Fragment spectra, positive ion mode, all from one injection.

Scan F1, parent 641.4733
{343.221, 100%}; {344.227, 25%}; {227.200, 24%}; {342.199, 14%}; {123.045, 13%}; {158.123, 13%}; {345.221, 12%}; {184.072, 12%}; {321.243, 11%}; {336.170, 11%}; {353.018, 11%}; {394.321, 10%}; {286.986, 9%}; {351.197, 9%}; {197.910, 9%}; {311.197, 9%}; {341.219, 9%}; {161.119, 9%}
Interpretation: Ranked ion formulas (unconfirmed): C35H65N2O8+, score 0.18. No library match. RT = 7.2 min

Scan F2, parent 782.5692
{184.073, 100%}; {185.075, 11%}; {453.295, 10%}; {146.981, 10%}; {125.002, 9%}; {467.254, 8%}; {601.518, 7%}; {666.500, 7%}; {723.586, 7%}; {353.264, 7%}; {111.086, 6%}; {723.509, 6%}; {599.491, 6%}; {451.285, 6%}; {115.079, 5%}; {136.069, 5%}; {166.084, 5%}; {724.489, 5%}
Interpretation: Likely formula C44H80NO8P ([M+H]+, ion C44H81NO8P+). Class: Glycerophospholipids. Confidence 0.87. RT = 8.4 min.
Annotated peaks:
184.073 = C5H15NO4P+
453.295 = C22H46O7P+
467.254 = C25H40O6P+
601.518 = C39H69O4+
666.500 = C42H69NO3P+
724.489 = C40H71NO8P+ loss of C4H10

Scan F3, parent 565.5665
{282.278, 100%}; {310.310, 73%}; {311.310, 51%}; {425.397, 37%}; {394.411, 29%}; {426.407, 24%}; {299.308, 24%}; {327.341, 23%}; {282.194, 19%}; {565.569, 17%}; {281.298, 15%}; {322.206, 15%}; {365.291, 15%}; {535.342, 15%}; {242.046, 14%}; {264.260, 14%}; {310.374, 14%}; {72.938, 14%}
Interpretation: Tentative composition C36H73N2O2+. Much of the strong signal is not assigned to this ion. RT = 10.1 min

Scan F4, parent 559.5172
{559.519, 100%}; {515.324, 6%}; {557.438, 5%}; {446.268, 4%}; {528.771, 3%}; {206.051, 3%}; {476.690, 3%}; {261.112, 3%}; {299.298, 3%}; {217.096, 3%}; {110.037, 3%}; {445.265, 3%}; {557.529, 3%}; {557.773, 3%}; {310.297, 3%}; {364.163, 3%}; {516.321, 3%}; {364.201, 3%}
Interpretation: Ion formula C34H68N2NaO2+; adduct and structure open. Another ion of the same compound would help confirm this. RT = 10.6 min

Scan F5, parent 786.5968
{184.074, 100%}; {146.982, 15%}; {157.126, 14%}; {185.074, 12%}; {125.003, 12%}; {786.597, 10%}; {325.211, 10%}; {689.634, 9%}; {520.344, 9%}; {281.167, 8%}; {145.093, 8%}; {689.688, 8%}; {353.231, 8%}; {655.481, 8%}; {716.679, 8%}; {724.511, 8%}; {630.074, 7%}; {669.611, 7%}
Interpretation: Tentative composition C44H85NO8P+. Class: Glycerophospholipids. Confidence 0.75. RT = 11.3 min.
Annotated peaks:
184.074 = C5H15NO4P+
353.231 = C20H33O5+
520.344 = C26H51NO7P+
655.481 = C41H68O4P+
786.597 = precursor

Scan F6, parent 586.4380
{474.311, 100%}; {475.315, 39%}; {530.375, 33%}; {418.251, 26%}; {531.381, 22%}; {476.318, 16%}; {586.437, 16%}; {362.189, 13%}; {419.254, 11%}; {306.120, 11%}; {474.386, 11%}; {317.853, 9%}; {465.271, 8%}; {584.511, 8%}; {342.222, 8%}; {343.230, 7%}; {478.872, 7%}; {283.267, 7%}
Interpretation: Tentative composition C38H56N3O2+. This scan alone may not settle the call. Confidence 0.88. RT = 11.7 min.
Annotated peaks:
342.222 = C25H28N+
362.189 = C22H24N3O2+
418.251 = C26H32N3O2+
474.311 = C30H40N3O2+
474.386 = C32H48N3+
530.375 = C34H48N3O2+ loss of C4H8
586.437 = precursor

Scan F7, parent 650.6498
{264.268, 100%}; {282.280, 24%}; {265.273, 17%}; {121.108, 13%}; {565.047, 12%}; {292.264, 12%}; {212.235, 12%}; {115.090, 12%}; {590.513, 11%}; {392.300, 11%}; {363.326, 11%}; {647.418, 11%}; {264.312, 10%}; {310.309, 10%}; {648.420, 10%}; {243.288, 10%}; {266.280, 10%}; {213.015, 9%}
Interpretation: Ion formula C42H84NO3+; adduct and structure open. This scan alone may not settle the call. Confidence 0.91. RT = 12.5 min.
Annotated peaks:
264.268 = C18H34N+
282.280 = C18H36NO+
292.264 = C19H34NO+
310.309 = C20H40NO+

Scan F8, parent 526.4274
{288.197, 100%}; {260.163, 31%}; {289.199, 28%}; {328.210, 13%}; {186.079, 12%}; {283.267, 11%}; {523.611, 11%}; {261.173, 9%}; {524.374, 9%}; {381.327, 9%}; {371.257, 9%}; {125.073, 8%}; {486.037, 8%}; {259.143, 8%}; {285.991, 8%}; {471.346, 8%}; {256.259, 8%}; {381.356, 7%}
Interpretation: Tentative composition C34H56NO3+. Confidence 0.79. RT = 12.7 min.
Annotated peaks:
260.163 = C16H22NO2+
288.197 = C18H26NO2+
371.257 = C24H35O3+

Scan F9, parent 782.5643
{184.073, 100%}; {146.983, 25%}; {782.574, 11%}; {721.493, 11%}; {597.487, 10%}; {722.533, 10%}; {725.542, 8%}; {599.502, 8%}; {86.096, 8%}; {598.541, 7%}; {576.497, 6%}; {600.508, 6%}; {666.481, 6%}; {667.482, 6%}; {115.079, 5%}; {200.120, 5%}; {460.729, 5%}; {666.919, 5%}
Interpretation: Tentative composition C42H82NNaO8P+. Class: Glycerophospholipids. Confidence 0.70. RT = 13.2 min.
Annotated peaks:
86.096 = C5H12N+
146.983 = C4H4O4P+
666.481 = C36H70NNaO6P+
782.574 = precursor

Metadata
Species named by the depositors: Homo sapiens
Acquired on: maXis
Preparation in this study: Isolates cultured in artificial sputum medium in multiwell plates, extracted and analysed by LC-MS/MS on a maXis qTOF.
Medium: artificial sputum medium
Material: culture
Study: CF Strains ASM Media
